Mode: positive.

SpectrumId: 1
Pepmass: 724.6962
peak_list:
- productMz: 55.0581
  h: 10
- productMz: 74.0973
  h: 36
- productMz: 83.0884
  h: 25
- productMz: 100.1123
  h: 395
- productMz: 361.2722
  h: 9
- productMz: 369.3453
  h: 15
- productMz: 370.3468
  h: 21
  annotation: "C26H44N+"
- productMz: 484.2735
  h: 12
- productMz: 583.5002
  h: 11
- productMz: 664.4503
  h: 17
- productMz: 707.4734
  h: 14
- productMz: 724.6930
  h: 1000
  annotation: "C49H90NO2+ (precursor)"
Call: Ion formula probably C49H90NO2+. Estimated probability 0.50. RT = 10.9 min

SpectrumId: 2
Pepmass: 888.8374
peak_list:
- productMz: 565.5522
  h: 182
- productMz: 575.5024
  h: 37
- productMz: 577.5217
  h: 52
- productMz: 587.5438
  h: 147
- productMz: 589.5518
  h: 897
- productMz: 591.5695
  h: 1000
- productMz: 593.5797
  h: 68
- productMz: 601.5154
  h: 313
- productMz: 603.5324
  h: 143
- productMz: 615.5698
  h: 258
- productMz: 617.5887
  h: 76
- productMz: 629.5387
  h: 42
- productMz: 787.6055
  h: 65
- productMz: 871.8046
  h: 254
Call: Ion formula probably C57H110NO5+. RT = 11.0 min

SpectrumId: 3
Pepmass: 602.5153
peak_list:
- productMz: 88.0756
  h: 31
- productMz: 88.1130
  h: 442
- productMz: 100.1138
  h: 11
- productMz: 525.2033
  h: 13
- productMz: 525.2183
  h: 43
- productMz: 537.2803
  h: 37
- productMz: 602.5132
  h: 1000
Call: Small ions: 88.1130 C5H14N+, 88.0756 C4H10NO+. Formula candidates: C38H68NO4+ (score 0.46, explains 52%). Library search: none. RT = 11.1 min

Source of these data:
Species: Homo sapiens
Run details: treatment: rest; material: plasma; method: reversed-phase LC-MS, positive mode, QTOF; clinical group: scleroderma, high risk, borderline pulmonary pressures
Title: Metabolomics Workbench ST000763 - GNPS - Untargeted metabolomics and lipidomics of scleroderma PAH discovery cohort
